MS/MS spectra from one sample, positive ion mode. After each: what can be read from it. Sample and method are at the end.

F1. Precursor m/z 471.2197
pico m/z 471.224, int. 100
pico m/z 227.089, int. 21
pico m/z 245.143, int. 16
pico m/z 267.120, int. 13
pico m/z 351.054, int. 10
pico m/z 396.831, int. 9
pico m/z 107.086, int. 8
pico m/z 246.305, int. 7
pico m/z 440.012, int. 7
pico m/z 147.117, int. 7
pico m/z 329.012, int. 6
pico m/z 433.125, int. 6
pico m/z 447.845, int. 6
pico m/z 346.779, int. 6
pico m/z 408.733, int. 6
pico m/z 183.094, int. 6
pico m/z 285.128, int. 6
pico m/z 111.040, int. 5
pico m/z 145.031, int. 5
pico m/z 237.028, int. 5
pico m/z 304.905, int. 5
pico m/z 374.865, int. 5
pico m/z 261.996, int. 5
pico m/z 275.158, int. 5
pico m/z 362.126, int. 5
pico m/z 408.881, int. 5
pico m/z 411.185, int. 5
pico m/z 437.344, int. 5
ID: The ion is C21H36NaO10+. A better scan would help confirm this. RT = 4.3 min

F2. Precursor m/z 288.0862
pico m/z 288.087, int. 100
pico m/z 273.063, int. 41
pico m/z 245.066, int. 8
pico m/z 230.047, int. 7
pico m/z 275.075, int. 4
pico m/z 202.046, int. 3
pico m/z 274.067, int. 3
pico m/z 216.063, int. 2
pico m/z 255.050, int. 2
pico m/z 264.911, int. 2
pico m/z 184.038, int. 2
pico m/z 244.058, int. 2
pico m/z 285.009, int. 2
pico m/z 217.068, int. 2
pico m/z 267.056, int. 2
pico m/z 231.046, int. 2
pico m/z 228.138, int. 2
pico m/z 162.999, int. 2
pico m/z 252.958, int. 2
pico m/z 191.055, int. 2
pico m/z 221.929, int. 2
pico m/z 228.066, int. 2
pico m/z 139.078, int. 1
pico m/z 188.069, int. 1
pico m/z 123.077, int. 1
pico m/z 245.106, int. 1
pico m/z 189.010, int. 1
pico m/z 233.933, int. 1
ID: Ion C15H14NO5+, likely [M+H]+ of C15H13NO5; structure open. A better scan would help confirm this. Estimated probability 0.75. RT = 4.3 min.
Structure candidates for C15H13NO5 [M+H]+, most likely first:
0.12 9-amino-6,7,8-trihydroxy-3-methoxy-4-methylphenalen-1-one, COC1=CC(=O)c2c(N)c(O)c(O)c3c(O)cc(C)c1c23
0.88 other
Peak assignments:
184.038 = C11H6NO2+
230.047 = C12H8NO4+ loss of C3H6O
244.058 = C13H10NO4+ loss of C2H4O
288.087 = C15H14NO5+ precursor

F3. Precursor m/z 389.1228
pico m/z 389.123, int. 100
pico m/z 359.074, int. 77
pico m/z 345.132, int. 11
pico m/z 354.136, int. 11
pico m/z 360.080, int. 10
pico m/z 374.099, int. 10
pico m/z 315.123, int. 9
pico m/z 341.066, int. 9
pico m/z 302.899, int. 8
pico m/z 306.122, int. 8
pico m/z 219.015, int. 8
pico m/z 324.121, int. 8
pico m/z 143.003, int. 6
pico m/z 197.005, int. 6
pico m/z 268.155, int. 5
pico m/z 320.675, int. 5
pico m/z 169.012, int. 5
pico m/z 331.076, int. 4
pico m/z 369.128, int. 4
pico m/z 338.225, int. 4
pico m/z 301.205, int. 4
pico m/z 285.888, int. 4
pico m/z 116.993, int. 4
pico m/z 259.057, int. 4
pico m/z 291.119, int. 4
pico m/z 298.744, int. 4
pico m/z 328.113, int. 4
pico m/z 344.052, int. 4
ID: Ion C20H21O8+, likely [M+H]+ of C20H20O8; structure open. Likely class: Flavonoids. Estimated probability 0.84. RT = 4.4 min.
Peak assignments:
169.012 = C7H5O5+
219.015 = C7H7O8+
315.123 = C18H19O5+ loss of C2H2O3
341.066 = C18H13O7+ loss of C2H8O
345.132 = C19H21O6+ loss of CO2
359.074 = C18H15O8+ loss of C2H6
389.123 = C20H21O8+ precursor

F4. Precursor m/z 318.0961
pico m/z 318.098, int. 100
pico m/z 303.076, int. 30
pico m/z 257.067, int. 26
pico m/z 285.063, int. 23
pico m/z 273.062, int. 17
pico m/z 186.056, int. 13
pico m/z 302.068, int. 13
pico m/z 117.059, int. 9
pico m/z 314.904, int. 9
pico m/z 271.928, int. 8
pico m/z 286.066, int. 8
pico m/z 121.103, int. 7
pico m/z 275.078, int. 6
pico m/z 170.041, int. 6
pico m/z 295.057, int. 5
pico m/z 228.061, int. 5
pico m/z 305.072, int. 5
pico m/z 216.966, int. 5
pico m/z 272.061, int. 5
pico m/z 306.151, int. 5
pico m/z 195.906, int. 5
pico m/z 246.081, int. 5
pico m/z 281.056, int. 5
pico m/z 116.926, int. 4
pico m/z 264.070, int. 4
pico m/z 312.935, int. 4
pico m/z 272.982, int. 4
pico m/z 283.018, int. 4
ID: The ion is C16H16NO6+. A better scan would help confirm this. Estimated probability 0.96. RT = 4.4 min.
Peak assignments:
186.056 = C11H8NO2+
302.068 = C15H12NO6+ loss of CH4
318.098 = C16H16NO6+ precursor

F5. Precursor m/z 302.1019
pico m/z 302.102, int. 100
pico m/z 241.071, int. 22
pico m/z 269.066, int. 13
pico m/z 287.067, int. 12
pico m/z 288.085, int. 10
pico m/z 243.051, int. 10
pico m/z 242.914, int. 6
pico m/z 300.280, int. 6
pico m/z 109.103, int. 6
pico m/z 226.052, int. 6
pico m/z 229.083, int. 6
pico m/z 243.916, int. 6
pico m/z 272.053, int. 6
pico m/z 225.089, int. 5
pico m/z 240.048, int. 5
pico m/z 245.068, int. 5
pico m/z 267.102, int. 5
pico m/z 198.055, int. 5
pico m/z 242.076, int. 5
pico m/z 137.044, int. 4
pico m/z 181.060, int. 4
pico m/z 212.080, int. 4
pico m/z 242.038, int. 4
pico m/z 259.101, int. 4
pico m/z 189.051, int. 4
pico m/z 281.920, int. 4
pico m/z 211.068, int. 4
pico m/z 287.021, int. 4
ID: The ion is C16H16NO5+. RT = 4.4 min

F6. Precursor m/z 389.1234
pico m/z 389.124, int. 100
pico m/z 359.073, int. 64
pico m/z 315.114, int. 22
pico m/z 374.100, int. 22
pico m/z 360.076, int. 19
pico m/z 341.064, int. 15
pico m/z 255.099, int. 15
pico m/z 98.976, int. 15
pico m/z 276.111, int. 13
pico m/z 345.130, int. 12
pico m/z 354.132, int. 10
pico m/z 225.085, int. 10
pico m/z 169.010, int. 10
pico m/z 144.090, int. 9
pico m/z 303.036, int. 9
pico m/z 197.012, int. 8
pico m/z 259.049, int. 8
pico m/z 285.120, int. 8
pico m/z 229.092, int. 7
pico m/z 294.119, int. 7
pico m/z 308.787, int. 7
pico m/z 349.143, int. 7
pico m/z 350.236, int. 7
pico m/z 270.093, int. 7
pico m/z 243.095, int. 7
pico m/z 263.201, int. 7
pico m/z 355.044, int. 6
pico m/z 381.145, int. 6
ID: The ion is C20H21O8+. A better scan would help confirm this. RT = 4.4 min

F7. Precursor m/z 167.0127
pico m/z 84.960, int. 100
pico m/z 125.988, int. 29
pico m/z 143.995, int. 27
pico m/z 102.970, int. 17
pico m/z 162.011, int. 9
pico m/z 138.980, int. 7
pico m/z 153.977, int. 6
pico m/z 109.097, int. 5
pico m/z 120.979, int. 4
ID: Likely inorganic or metal-containing ion. Estimated probability 0.80. RT = 4.4 min

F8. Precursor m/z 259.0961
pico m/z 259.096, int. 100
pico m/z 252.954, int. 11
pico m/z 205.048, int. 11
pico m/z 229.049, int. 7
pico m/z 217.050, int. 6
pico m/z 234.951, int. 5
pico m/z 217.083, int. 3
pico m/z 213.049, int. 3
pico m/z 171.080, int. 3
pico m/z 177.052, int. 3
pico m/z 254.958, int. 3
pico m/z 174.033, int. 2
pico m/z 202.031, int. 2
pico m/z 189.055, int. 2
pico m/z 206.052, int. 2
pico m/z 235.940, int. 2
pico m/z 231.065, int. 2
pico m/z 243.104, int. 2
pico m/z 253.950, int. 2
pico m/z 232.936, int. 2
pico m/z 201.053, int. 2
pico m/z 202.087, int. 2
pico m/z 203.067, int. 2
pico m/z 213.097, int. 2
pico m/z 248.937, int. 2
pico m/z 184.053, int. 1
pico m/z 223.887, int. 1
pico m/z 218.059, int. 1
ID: Best ion formula, uncertain: C15H15O4+. RT = 4.5 min

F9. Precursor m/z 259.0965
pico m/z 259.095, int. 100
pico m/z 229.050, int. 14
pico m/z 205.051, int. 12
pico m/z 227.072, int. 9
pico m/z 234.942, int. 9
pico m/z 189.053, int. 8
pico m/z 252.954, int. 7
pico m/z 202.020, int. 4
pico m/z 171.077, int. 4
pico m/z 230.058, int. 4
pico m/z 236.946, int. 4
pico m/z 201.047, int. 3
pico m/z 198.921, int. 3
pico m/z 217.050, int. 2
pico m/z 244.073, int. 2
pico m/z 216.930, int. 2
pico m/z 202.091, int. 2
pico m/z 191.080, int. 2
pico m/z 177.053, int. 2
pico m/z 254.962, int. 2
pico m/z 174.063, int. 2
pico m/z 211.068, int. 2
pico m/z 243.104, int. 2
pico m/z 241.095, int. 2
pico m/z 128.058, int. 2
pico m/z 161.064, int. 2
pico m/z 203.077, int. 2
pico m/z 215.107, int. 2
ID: The ion is C15H15O4+. RT = 4.5 min

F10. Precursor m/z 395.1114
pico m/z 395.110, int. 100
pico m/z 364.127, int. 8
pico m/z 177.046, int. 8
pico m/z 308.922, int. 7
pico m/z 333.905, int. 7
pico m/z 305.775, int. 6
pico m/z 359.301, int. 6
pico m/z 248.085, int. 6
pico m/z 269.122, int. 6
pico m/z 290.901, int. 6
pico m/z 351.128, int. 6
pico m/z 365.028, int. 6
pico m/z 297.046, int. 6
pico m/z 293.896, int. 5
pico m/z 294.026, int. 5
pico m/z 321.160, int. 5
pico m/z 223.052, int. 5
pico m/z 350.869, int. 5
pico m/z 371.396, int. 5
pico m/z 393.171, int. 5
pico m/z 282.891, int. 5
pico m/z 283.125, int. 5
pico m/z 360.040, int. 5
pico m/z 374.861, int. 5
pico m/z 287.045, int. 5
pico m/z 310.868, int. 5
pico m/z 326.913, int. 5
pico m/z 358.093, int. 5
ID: Best ion formula, uncertain: C20H20NaO7+. A better scan would help confirm this. RT = 4.5 min

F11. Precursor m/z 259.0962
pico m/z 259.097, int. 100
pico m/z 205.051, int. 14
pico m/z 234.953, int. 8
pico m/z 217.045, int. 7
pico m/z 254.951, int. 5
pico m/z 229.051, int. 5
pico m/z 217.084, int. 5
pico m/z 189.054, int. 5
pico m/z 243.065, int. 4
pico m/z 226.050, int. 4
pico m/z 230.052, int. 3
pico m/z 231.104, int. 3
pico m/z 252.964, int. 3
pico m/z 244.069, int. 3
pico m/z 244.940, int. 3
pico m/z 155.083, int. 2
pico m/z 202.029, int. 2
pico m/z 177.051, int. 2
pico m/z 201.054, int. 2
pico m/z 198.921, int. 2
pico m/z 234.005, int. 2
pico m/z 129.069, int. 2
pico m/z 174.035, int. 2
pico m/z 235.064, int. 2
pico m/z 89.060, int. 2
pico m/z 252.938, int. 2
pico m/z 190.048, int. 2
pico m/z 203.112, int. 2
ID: Ion C15H15O4+, likely [M+H]+ of C15H14O4; structure open. RT = 4.5 min

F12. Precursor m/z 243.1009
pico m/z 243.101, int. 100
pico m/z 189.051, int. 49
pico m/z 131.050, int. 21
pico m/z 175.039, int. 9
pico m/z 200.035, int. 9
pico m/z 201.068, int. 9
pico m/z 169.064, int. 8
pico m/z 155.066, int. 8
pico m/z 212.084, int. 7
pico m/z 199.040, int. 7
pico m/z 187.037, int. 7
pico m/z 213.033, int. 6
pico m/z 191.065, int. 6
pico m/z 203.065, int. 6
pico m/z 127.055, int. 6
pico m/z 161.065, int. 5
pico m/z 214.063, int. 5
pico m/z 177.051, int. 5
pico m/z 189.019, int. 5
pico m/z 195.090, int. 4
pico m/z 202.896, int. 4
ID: Ion C15H15O3+, likely [M+H]+ of C15H14O3; structure open. RT = 4.5 min

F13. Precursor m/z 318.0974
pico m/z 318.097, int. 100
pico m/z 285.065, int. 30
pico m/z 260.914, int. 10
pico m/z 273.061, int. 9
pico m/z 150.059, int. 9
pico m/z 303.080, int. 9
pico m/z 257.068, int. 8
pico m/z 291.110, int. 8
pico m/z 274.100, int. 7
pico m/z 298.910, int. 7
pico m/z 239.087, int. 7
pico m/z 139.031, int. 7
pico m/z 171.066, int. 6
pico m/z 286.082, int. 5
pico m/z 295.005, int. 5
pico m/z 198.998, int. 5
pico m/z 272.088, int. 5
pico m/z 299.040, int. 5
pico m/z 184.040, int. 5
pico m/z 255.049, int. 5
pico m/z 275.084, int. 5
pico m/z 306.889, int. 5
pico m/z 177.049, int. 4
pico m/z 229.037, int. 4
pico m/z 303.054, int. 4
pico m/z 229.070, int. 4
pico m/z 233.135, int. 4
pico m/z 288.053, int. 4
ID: Best ion formula, uncertain: C16H16NO6+. RT = 4.5 min

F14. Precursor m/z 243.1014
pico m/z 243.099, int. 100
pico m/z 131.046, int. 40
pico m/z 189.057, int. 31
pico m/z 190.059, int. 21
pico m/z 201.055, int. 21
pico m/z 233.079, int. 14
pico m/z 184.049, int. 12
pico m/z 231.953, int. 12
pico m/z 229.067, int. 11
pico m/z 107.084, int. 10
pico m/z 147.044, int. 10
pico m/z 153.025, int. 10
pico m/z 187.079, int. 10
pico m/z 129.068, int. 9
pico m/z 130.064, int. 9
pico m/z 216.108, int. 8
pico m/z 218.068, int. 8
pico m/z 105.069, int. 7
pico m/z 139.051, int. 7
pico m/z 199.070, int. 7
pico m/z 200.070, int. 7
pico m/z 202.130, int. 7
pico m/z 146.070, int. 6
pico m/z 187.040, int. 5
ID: Precursor loses C3H6 to 201.055, C4H8 to 187.040. RT = 4.6 min

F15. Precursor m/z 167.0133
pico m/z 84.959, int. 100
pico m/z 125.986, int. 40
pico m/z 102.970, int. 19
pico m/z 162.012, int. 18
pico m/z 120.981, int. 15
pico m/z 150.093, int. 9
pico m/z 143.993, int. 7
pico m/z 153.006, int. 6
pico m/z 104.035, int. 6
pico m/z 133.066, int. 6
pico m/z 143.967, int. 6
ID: Likely manganese adduct ion: MnC6H10NO+. Estimated probability 0.63. RT = 4.6 min

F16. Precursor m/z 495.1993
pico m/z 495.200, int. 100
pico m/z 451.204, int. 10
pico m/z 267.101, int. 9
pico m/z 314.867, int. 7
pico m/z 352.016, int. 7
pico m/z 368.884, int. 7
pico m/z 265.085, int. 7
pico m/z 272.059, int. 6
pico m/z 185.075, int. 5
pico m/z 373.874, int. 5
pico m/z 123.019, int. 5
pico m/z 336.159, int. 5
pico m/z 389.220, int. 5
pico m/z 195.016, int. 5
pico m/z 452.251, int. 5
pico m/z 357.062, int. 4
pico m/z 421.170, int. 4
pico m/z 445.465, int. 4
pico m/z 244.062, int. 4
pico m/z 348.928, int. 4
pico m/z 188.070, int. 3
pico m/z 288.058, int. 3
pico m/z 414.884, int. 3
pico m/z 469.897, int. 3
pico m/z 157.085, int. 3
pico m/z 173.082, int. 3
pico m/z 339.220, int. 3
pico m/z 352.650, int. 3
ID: Best ion formula, uncertain: C26H32NaO8+. A better scan would help confirm this. RT = 4.6 min

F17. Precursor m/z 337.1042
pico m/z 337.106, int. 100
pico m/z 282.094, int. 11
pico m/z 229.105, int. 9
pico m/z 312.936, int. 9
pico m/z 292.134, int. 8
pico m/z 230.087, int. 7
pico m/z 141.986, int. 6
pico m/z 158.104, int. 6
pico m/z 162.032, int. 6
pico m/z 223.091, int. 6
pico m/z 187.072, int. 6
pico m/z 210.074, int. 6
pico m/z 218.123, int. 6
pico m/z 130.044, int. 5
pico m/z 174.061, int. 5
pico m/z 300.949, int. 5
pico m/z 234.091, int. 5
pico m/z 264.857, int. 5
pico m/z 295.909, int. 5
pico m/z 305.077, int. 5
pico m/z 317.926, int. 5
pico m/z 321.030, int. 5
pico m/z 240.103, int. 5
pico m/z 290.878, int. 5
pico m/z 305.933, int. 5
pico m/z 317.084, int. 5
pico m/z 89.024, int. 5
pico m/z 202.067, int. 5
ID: Best ion formula, uncertain: C18H18NaO5+. This ion alone may not settle the call. RT = 4.6 min

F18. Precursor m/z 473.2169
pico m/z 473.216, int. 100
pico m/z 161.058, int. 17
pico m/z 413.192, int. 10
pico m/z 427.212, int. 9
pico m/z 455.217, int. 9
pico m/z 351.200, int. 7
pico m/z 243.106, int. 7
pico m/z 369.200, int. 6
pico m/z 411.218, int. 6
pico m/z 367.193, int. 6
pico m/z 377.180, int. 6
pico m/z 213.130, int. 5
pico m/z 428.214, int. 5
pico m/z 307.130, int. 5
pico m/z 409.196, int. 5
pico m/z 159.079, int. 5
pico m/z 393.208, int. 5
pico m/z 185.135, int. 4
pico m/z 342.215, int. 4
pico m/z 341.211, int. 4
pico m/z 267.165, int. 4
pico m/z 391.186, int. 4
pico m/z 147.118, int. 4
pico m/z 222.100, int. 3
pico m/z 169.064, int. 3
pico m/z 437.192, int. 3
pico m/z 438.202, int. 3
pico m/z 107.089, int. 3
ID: Best ion formula, uncertain: C26H33O8+. RT = 4.7 min

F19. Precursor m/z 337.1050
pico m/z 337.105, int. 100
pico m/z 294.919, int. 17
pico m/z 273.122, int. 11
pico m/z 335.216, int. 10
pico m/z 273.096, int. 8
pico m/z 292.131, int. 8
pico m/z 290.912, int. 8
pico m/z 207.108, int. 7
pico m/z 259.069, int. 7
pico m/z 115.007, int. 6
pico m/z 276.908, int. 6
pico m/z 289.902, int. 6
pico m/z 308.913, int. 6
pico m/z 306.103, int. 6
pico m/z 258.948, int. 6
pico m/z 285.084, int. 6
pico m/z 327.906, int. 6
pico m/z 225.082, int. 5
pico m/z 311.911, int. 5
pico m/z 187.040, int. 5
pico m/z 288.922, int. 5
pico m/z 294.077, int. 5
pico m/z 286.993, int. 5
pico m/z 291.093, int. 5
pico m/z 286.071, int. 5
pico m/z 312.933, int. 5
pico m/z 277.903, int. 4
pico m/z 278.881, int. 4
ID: Best ion formula, uncertain: C18H18NaO5+. This ion alone may not settle the call. RT = 4.7 min

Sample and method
Organism or sample type: Citrus sinensis
Acquired on: maXis 4G
Preparation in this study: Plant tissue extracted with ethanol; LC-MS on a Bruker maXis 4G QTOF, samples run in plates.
Strain: Parson Brown
Genotype: rootstock: Sour Orange
Material: Budwood
Hlb disease rating: 3.5
Health: Sick
Dataset: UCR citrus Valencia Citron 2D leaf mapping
Keywords: citrus, HLB, greening, leaf, orange, citron
